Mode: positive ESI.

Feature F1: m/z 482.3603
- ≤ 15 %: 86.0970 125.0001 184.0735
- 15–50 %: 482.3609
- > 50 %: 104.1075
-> Likely the lipid LPC O-16:0 (C24H52NO6P, [M+H]+). It comes off at 625 s.
Annotated peaks: 86.0970: C5H12N+; 104.1075: C5H14NO+; 125.0001: C2H6O4P+; 184.0735: C5H15NO4P+; 482.3609: precursor

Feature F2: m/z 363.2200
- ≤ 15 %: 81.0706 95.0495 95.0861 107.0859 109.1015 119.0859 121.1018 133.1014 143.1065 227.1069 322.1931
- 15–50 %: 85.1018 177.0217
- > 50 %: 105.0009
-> C18H35O5S+; most likely C18H34O5S as [M+H]+. No structure assigned. A better scan would help confirm this. It comes off at 626 s.
Annotated peaks: 81.0706: C6H9+; 85.1018: C6H13+; 95.0495: C6H7O+; 95.0861: C7H11+; 105.0009: C3H5O2S+; 107.0859: C8H11+; 109.1015: C8H13+; 119.0859: C9H11+; 121.1018: C9H13+; 143.1065: C8H15O2+; 177.0217: C6H9O4S+
Structure candidates for C18H34O5S [M+H]+, most likely first: CCCCCCCCCCCCOC(=O)CCS(=O)CCC(=O)O (in silico) (0.11); none of these (0.89)

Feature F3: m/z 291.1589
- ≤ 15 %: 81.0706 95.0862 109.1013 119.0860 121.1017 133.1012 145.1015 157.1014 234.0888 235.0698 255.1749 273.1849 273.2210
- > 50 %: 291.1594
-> C17H23O4+; most likely C17H22O4 as [M+H]+. No structure assigned. It comes off at 630 s.
Annotated peaks: 81.0706: C6H9+; 95.0862: C7H11+; 109.1013: C8H13+; 119.0860: C9H11+; 121.1017: C9H13+; 234.0888: C13H14O4+•; 291.1594: precursor

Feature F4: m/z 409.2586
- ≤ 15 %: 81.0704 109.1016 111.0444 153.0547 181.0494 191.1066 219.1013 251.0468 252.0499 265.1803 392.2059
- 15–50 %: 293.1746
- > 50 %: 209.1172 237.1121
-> C23H37O6+; most likely C23H36O6 as [M+H]+. No structure assigned. It comes off at 630 s.
Annotated peaks: 153.0547: C8H9O3+; 181.0494: C9H9O4+; 191.1066: C12H15O2+; 209.1172: C12H17O3+; 219.1013: C13H15O3+; 237.1121: C13H17O4+; 293.1746: C17H25O4+

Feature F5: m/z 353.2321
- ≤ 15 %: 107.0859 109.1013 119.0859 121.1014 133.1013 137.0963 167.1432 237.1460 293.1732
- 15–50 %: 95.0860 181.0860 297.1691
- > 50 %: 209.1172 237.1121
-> C20H33O5+; most likely C20H32O5 as [M+H]+. No structure assigned. It comes off at 632 s.
Annotated peaks: 95.0860: C7H11+; 107.0859: C8H11+; 109.1013: C8H13+; 119.0859: C9H11+; 121.1014: C9H13+; 137.0963: C9H13O+; 167.1432: C11H19O+; 181.0860: C10H13O3+; 209.1172: C12H17O3+; 237.1121: C13H17O4+

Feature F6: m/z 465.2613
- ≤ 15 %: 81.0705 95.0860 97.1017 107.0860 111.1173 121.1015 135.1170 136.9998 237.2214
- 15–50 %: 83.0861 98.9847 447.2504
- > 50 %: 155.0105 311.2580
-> Tentative composition C22H42O8P+. It comes off at 632 s.
Annotated peaks: 81.0705: C6H9+; 83.0861: C6H11+; 95.0860: C7H11+; 97.1017: C7H13+; 98.9847: H4O4P+; 107.0860: C8H11+; 111.1173: C8H15+; 121.1015: C9H13+; 135.1170: C10H15+; 136.9998: C3H6O4P+; 155.0105: C3H8O5P+; 237.2214: C16H29O+; 311.2580: C19H35O3+

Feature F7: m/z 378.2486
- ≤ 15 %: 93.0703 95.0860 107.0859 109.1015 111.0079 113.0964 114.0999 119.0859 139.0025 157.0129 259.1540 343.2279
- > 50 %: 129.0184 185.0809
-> Likely Tributyl citrate, CCCCOC(=O)CC(O)(CC(=O)OCCCC)C(=O)OCCCC (C18H32O7, [M+NH4]+). It comes off at 633 s.
Annotated peaks: 111.0079: C5H3O3+; 113.0964: C7H13O+; 129.0184: C5H5O4+; 157.0129: C6H5O5+; 185.0809: C9H13O4+; 259.1540: C13H23O5+
Structure candidates for C18H32O7 [M+NH4]+, most likely first: Tributyl citrate, CCCCOC(=O)CC(O)(CC(=O)OCCCC)C(=O)OCCCC (0.75); tris(2-methylpropyl) 2-hydroxypropane-1,2,3-tricarboxylate, CC(C)COC(=O)CC(O)(CC(=O)OCC(C)C)C(=O)OCC(C)C (0.04); none of these (0.21)

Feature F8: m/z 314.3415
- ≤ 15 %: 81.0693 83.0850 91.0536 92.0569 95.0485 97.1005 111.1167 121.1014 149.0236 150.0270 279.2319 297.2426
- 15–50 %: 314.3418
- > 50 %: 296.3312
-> A weak lead: SPB 20:0;O, C20H43NO, [M+H]+. A better scan would help confirm this. It comes off at 633 s.
Annotated peaks: 83.0850: C6H11+; 97.1005: C7H13+; 296.3312: C20H42N+ (H2O lost); 314.3418: precursor

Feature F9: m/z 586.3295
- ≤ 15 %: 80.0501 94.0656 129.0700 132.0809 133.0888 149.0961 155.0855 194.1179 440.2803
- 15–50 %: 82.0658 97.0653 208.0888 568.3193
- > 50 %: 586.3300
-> Fragments with one fitting formula: 155.0855 C12H11+, 149.0961 C10H13O+, 132.0809 C9H10N+, 129.0700 C10H9+, 97.0653 C6H9O+, 94.0656 C6H8N+, 82.0658 C5H8N+, 80.0501 C5H6N+. Formula candidates: C34H49ClNO5+ (94% of fragment height). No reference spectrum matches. It comes off at 635 s.

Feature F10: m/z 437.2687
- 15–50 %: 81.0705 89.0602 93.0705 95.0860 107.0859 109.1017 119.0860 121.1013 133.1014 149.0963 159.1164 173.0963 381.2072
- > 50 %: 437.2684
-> Tentative composition C28H37O4+. A better scan would help confirm this. It comes off at 636 s.
Annotated peaks: 81.0705: C6H9+; 93.0705: C7H9+; 95.0860: C7H11+; 107.0859: C8H11+; 109.1017: C8H13+; 119.0860: C9H11+; 121.1013: C9H13+; 149.0963: C10H13O+; 159.1164: C12H15+; 173.0963: C12H13O+; 381.2072: C24H29O4+ (C4H8 lost); 437.2684: precursor

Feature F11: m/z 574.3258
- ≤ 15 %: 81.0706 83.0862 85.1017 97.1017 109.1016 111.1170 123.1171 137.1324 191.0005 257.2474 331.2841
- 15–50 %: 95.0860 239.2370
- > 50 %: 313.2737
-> A weak lead: SQMG 16:0, C25H48O11S, [M+NH4]+. It comes off at 636 s.
Annotated peaks: 81.0706: C6H9+; 83.0862: C6H11+; 85.1017: C6H13+; 95.0860: C7H11+; 97.1017: C7H13+; 109.1016: C8H13+; 123.1171: C9H15+; 239.2370: C16H31O+; 257.2474: C16H33O2+; 313.2737: C19H37O3+; 331.2841: C19H39O4+

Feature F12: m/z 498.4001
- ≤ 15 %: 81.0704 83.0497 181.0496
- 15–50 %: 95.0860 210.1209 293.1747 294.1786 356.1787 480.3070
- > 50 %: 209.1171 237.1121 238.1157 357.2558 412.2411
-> Composition C25H56NO8+; not identified further. A better scan would help confirm this. Some main peaks are unassigned, so the spectrum may be mixed. It comes off at 638 s.

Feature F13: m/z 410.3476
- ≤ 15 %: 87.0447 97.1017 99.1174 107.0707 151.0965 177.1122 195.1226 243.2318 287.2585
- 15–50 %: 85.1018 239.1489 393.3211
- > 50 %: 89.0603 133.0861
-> Tentatively 2-[2-[2-[2-(2-undecoxyethoxy)ethoxy]ethoxy]ethoxy]ethanol, CCCCCCCCCCCOCCOCCOCCOCCOCCO or a related isomer (C21H44O6, [M+NH4]+). It comes off at 638 s.
Annotated peaks: 85.1018: C6H13+; 151.0965: C6H15O4+; 239.1489: C10H23O6+; 393.3211: C21H45O6+ (NH3 lost)
Structure candidates for C21H44O6 [M+NH4]+, most likely first: 2-[2-[2-[2-(2-undecoxyethoxy)ethoxy]ethoxy]ethoxy]ethanol, CCCCCCCCCCCOCCOCCOCCOCCOCCO (0.66); CC(C)CCCCCCCCOCCOCCOCCOCCOCCO (0.05); none of these (0.29)

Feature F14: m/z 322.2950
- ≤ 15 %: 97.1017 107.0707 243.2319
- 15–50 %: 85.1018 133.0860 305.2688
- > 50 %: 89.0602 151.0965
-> Tentatively 2-[2-(2-undecoxyethoxy)ethoxy]ethanol, CCCCCCCCCCCOCCOCCOCCO or a related isomer (C17H36O4, [M+NH4]+). Likely class: Organooxygen compounds. It comes off at 639 s.
Annotated peaks: 85.1018: C6H13+; 107.0707: C4H11O3+; 151.0965: C6H15O4+; 305.2688: C17H37O4+ (NH3 lost)
Structure candidates for C17H36O4 [M+NH4]+, most likely first: 2-[2-(2-undecoxyethoxy)ethoxy]ethanol, CCCCCCCCCCCOCCOCCOCCO (0.69); 2-[2-[2-(9-methyldecoxy)ethoxy]ethoxy]ethanol, CC(C)CCCCCCCCOCCOCCOCCO (0.07); none of these (0.24)

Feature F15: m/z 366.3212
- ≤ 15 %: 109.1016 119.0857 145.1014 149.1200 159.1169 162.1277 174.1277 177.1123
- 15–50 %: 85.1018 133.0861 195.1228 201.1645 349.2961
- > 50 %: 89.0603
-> Tentatively 2-[2-[2-(2-undecoxyethoxy)ethoxy]ethoxy]ethanol, CCCCCCCCCCCOCCOCCOCCOCCO or a related isomer (C19H40O5, [M+NH4]+). It comes off at 639 s.
Annotated peaks: 85.1018: C6H13+; 109.1016: C8H13+; 119.0857: C9H11+; 159.1169: C12H15+; 162.1277: C11H16N+; 195.1228: C8H19O5+; 201.1645: C15H21+; 349.2961: C19H41O5+ (NH3 lost)
Structure candidates for C19H40O5 [M+NH4]+, most likely first: 2-[2-[2-(2-undecoxyethoxy)ethoxy]ethoxy]ethanol, CCCCCCCCCCCOCCOCCOCCOCCO (0.27); none of these (0.73)

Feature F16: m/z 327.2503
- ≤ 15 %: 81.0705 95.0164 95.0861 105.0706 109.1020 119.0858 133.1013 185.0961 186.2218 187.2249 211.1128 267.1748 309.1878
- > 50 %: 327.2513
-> Composition C17H36NaO4+; not identified further. This ion alone may not settle the call. It comes off at 639 s.

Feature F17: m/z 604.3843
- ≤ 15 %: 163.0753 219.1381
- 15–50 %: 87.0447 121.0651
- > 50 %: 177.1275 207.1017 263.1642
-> Likely Cc1cc(CCC(=O)OCCOCCOCCOC(=O)CCc2cc(C)c(O)c(C(C)(C)C)c2)cc(C(C)(C)C)c1O (C34H50O8, [M+NH4]+). It comes off at 639 s.
Annotated peaks: 87.0447: C4H7O2+; 121.0651: C8H9O+; 163.0753: C10H11O2+; 177.1275: C12H17O+; 207.1017: C12H15O3+; 219.1381: C14H19O2+; 263.1642: C16H23O3+
Structure candidates for C34H50O8 [M+NH4]+, most likely first: Cc1cc(CCC(=O)OCCOCCOCCOC(=O)CCc2cc(C)c(O)c(C(C)(C)C)c2)cc(C(C)(C)C)c1O (0.85); none of these (0.15)

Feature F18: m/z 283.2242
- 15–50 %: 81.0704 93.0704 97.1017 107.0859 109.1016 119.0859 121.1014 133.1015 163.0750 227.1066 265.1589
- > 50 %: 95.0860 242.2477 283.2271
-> Tentative composition C17H31O3+. It comes off at 640 s.
Annotated peaks: 81.0704: C6H9+; 93.0704: C7H9+; 95.0860: C7H11+; 97.1017: C7H13+; 107.0859: C8H11+; 109.1016: C8H13+; 119.0859: C9H11+; 121.1014: C9H13+; 283.2271: precursor

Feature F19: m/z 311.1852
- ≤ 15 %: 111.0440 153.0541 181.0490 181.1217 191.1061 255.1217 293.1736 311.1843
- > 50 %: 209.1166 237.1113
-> Composition C17H27O5+; not identified further. A better scan would help confirm this. It comes off at 640 s.

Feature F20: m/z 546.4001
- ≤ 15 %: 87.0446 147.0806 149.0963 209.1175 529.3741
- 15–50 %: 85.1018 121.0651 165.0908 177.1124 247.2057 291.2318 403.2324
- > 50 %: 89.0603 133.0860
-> Tentatively CCCCCCCCCc1ccc(OCCOCCOCCOCCOCCOCCOCCO)cc1 or a related isomer (C29H52O8, [M+NH4]+). Likely class: Benzene and substituted derivatives. It comes off at 640 s.
Annotated peaks: 85.1018: C6H13+; 87.0446: C4H7O2+; 121.0651: C8H9O+; 147.0806: C10H11O+; 149.0963: C10H13O+; 165.0908: C10H13O2+; 209.1175: C12H17O3+; 247.2057: C17H27O+; 291.2318: C19H31O2+; 529.3741: C29H53O8+ (NH3 lost)
Structure candidates for C29H52O8 [M+NH4]+, most likely first: CCCCCCCCCc1ccc(OCCOCCOCCOCCOCCOCCOCCO)cc1 (0.22); CCCCCCC(C)(C)c1ccc(OCCOCCOCCOCCOCCOCCOCCO)cc1 (0.18); none of these (0.60)

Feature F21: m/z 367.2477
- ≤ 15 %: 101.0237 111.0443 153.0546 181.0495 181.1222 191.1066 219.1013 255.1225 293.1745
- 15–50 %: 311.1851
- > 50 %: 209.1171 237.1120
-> C21H35O5+; most likely C21H34O5 as [M+H]+. No structure assigned. It comes off at 641 s.
Annotated peaks: 111.0443: C6H7O2+; 153.0546: C8H9O3+; 181.0495: C9H9O4+; 191.1066: C12H15O2+; 209.1171: C12H17O3+; 237.1120: C13H17O4+; 255.1225: C13H19O5+

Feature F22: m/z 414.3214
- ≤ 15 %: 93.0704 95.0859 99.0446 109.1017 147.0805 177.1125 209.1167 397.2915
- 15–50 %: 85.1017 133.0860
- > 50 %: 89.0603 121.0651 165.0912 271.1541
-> C23H44NO5+; most likely C23H40O5 as [M+NH4]+. No structure assigned. It comes off at 643 s.
Annotated peaks: 85.1017: C6H13+; 93.0704: C7H9+; 95.0859: C7H11+; 99.0446: C5H7O2+; 109.1017: C8H13+; 121.0651: C8H9O+; 147.0805: C10H11O+; 165.0912: C10H13O2+; 271.1541: C14H23O5+
Structure candidates for C23H40O5 [M+NH4]+, most likely first: CCCCCCC(C)(C)c1ccc(OCCOCCOCCOCCO)cc1 (0.30); none of these (0.70)

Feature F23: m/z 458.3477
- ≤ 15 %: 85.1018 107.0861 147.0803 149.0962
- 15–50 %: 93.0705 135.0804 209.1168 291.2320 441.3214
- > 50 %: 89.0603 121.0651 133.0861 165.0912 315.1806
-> Tentatively CCCCCCCCCc1ccc(OCCOCCOCCOCCOCCO)cc1 or a related isomer (C25H44O6, [M+NH4]+). It comes off at 644 s.
Annotated peaks: 85.1018: C6H13+; 93.0705: C7H9+; 107.0861: C8H11+; 121.0651: C8H9O+; 135.0804: C9H11O+; 147.0803: C10H11O+; 149.0962: C10H13O+; 165.0912: C10H13O2+; 209.1168: C12H17O3+; 315.1806: C16H27O6+; 441.3214: C25H45O6+ (NH3 lost)
Structure candidates for C25H44O6 [M+NH4]+, most likely first: CCCCCCC(C)(C)c1ccc(OCCOCCOCCOCCOCCO)cc1 (0.28); CCCCCCCCCc1ccc(OCCOCCOCCOCCOCCO)cc1 (0.14); none of these (0.58)

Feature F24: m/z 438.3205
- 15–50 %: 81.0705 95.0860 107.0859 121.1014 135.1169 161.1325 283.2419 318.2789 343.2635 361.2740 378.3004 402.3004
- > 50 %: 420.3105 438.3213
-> Composition C25H44NO5+; not identified further. It comes off at 646 s.
Annotated peaks: 81.0705: C6H9+; 95.0860: C7H11+; 107.0859: C8H11+; 121.1014: C9H13+; 135.1169: C10H15+; 161.1325: C12H17+; 343.2635: C23H35O2+ (C2H9NO3 lost); 361.2740: C23H37O3+ (C2H7NO2 lost); 378.3004: C23H40NO3+ (C2H4O2 lost); 402.3004: C25H40NO3+ (2 H2O lost); 438.3213: precursor

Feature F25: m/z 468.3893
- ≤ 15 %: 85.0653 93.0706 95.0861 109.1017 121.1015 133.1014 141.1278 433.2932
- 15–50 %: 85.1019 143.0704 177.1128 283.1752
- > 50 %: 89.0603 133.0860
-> C24H54NO7+; most likely C24H50O7 as [M+NH4]+. No structure assigned. A better scan would help confirm this. It comes off at 648 s.
Annotated peaks: 85.0653: C5H9O+; 85.1019: C6H13+; 93.0706: C7H9+; 95.0861: C7H11+; 109.1017: C8H13+; 121.1015: C9H13+; 141.1278: C9H17O+; 143.0704: C7H11O3+; 283.1752: C12H27O7+
Structure candidates for C24H50O7 [M+NH4]+, most likely first: Hexaethylene glycol monododecyl ether, CCCCCCCCCCCCOCCOCCOCCOCCOCCOCCO (0.37); none of these (0.63)

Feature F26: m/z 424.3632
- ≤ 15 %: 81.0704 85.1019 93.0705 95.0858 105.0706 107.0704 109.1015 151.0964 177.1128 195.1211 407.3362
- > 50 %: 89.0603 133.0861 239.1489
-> Likely Laureth-5, CCCCCCCCCCCCOCCOCCOCCOCCOCCO or a close isomer (C22H46O6, [M+NH4]+). Likely class: Organooxygen compounds. It comes off at 649 s.
Annotated peaks: 81.0704: C6H9+; 85.1019: C6H13+; 95.0858: C7H11+; 107.0704: C4H11O3+; 109.1015: C8H13+; 151.0964: C6H15O4+; 239.1489: C10H23O6+
Structure candidates for C22H46O6 [M+NH4]+, most likely first: Laureth-5, CCCCCCCCCCCCOCCOCCOCCOCCOCCO (0.78); none of these (0.22)

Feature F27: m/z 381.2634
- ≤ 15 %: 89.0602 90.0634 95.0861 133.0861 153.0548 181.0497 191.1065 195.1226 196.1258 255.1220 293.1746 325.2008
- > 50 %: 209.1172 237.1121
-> C22H37O5+; most likely C22H36O5 as [M+H]+. No structure assigned. It comes off at 650 s.
Annotated peaks: 153.0548: C8H9O3+; 181.0497: C9H9O4+; 191.1065: C12H15O2+; 195.1226: C8H19O5+; 209.1172: C12H17O3+; 237.1121: C13H17O4+; 293.1746: C17H25O4+ (C5H12O lost)

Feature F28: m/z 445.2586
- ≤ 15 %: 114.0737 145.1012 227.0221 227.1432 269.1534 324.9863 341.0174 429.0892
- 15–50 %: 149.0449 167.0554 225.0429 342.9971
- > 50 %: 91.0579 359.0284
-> Reads as siloxane background ion. It comes off at 651 s.

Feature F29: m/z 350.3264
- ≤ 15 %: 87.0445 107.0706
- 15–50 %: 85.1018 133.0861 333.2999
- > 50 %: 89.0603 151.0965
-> Tentatively 2-[2-(2-tridecoxyethoxy)ethoxy]ethanol, CCCCCCCCCCCCCOCCOCCOCCO or a related isomer (C19H40O4, [M+NH4]+). It comes off at 651 s.
Annotated peaks: 85.1018: C6H13+; 107.0706: C4H11O3+; 151.0965: C6H15O4+; 333.2999: C19H41O4+ (NH3 lost)
Structure candidates for C19H40O4 [M+NH4]+, most likely first: 2-[2-(2-tridecoxyethoxy)ethoxy]ethanol, CCCCCCCCCCCCCOCCOCCOCCO (0.57); none of these (0.43)

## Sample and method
Source given for the study: environmental samples
MS platform: Q Exactive
Preparation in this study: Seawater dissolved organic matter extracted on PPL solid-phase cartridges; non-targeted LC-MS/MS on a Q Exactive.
Extract: PPL solid-phase extraction
Material: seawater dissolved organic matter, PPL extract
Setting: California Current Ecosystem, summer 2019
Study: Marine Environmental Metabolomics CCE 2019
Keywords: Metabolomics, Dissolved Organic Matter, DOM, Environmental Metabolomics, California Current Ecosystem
